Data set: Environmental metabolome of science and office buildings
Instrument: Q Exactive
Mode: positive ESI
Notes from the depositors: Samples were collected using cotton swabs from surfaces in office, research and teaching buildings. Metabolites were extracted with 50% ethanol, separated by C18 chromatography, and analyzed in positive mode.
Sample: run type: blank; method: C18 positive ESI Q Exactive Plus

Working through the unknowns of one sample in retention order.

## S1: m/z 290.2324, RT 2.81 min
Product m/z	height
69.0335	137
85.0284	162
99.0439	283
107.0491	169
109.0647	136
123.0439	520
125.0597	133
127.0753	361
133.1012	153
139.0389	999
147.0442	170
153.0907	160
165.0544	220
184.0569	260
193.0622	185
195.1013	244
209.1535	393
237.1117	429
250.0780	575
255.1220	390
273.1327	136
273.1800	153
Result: Ion formula probably C15H32NO4+.

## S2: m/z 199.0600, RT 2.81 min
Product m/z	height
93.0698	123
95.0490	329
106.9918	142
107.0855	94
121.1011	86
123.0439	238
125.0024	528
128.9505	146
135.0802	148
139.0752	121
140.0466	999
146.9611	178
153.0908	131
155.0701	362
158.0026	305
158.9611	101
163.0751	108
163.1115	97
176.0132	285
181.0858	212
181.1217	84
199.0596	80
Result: Losses from the precursor: CO2 to 155.0701. Ion C9H11O5+, likely [M+H]+ of C9H10O5; structure open.

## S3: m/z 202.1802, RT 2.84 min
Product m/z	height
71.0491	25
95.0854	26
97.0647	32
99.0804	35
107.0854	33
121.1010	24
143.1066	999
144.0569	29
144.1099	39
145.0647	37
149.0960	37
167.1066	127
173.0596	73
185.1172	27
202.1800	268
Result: Losses from the precursor: C3H9N to 143.1066. Likely Hexanoylcholine, CCCCCC(=O)OCC[N+](C)(C)C (C11H24NO2, [M]+). Class: Organonitrogen compounds. Confidence 0.70.
Ranked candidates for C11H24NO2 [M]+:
- Hexanoylcholine, CCCCCC(=O)OCC[N+](C)(C)C (0.70)
- not listed (0.30)

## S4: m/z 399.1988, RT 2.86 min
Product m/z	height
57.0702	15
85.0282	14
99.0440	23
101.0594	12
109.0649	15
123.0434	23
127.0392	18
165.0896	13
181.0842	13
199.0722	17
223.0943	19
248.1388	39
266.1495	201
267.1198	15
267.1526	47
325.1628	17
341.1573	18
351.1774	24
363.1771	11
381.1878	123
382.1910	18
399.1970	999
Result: Losses from the precursor: H2O to 381.1878. Ion formula probably C18H32NaO8+. Confidence 0.63.

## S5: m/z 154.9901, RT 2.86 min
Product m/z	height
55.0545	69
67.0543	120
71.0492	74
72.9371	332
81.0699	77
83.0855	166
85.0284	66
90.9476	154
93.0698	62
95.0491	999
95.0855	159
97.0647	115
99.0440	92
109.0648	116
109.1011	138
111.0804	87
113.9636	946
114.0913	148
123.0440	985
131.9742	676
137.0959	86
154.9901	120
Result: Probably not a sample metabolite as such: iron adduct ion, FeC4H7N2O+. A better scan would help confirm this. Confidence 0.87.

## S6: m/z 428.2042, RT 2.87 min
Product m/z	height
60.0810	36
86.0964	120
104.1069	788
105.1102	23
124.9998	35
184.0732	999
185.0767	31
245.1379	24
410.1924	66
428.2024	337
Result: Probably LPC 9:1;O2, C17H34NO9P, as [M+H]+. Confidence 0.78.

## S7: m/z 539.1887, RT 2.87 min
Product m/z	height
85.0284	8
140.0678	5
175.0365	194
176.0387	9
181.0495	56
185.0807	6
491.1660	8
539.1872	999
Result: Ion formula probably C27H32NaO10+. Confidence 0.53.
Ranked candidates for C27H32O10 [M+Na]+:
- COc1cc(C(O)C(CO)Oc2ccc(C(O)C(CO)c3ccc(O)c(OC)c3)cc2OC)ccc1O (0.31)
- not listed (0.69)

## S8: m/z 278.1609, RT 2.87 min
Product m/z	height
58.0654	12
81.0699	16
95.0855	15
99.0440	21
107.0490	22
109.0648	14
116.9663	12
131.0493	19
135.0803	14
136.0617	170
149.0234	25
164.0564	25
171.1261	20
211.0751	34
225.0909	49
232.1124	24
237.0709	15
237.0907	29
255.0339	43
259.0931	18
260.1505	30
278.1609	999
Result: Losses from the precursor: H2O to 260.1505. Fragments with one fitting formula: 164.0564 C6H6N5O+, 136.0617 C5H6N5+, 99.0440 C5H7O2+, 95.0855 C7H11+, 81.0699 C6H9+. Commonly read as 136.0617 (protonated adenine), though other structures fit. Candidate ion formulas, none certain: C13H20N5O2+, score 0.50.

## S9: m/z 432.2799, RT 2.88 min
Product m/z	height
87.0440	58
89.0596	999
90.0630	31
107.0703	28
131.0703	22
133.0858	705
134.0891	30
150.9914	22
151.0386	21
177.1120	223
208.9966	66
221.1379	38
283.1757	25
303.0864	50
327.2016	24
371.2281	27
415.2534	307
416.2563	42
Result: Losses from the precursor: NH3 to 415.2534. Likely Nonaethylene glycol, OCCOCCOCCOCCOCCOCCOCCOCCOCCO (C18H38O10, [M+NH4]+). Class: Organooxygen compounds. Confidence 0.87.
Ranked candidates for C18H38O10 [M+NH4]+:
- Nonaethylene glycol, OCCOCCOCCOCCOCCOCCOCCOCCOCCO (0.87)
- not listed (0.13)

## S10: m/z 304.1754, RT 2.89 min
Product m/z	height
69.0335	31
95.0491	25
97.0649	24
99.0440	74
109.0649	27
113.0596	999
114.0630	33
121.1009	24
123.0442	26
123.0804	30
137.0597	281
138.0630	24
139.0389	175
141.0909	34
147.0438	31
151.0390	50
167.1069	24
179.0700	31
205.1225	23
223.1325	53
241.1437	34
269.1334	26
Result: Tentatively C=C(C)C(=O)OCCOCCOCCOC(=O)C(=C)C (C14H22O6, [M+NH4]+). Confidence 0.64.
Ranked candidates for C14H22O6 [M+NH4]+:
- C=C(C)C(=O)OCCOCCOCCOC(=O)C(=C)C (0.64)
- 9,10-dihydro-(6R,11R,12R,14R)-colletodiol, CC1CC(O)C(O)CCC(=O)OC(C)CC=CC(=O)O1 (0.03)
- 8-[2-(2-methylprop-2-enoyloxy)ethoxy]-8-oxooctanoic acid, C=C(C)C(=O)OCCOC(=O)CCCCCCC(=O)O (0.03)
- not listed (0.30)

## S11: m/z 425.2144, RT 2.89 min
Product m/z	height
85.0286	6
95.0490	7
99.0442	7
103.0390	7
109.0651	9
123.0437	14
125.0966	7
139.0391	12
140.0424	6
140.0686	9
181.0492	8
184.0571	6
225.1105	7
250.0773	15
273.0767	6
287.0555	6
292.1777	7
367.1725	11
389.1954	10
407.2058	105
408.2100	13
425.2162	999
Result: Ion C20H34NaO8+, likely [M+Na]+ of C20H34O8; structure open.

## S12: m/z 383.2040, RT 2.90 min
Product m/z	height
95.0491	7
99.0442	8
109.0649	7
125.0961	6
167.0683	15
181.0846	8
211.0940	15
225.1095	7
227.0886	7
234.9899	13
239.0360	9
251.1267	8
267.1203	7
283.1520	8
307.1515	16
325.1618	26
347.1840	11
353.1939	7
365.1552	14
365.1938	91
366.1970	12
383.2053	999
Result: Losses from the precursor: H2O to 365.1938, 2 H2O to 347.1840. Ion C18H32NaO7+, likely [M+Na]+ of C18H32O7; structure open. Confidence 0.89.

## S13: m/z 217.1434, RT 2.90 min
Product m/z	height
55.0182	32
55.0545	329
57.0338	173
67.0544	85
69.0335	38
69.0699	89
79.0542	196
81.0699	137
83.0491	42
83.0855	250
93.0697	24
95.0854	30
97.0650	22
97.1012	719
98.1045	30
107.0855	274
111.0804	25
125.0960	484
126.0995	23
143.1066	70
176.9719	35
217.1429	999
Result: A weak lead: MG 8:0;O, C11H22O5, [M+H-H2O]+. Confidence 0.78.

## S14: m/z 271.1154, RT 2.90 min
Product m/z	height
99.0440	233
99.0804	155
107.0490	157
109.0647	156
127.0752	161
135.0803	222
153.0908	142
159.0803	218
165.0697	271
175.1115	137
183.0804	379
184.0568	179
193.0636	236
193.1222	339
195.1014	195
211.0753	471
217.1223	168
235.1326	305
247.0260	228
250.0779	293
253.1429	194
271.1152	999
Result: The ion is C11H20NaO6+. Another ion of the same compound would help confirm this.

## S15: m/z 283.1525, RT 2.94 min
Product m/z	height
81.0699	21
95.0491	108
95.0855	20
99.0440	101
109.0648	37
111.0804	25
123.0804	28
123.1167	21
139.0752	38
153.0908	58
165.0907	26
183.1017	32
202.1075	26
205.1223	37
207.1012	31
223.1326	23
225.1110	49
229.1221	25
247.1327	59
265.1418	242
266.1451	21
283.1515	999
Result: Losses from the precursor: H2O to 265.1418. Fragments with one fitting formula: 123.1167 C9H15+, 111.0804 C7H11O+, 109.0648 C7H9O+, 99.0440 C5H7O2+, 95.0491 C6H7O+.
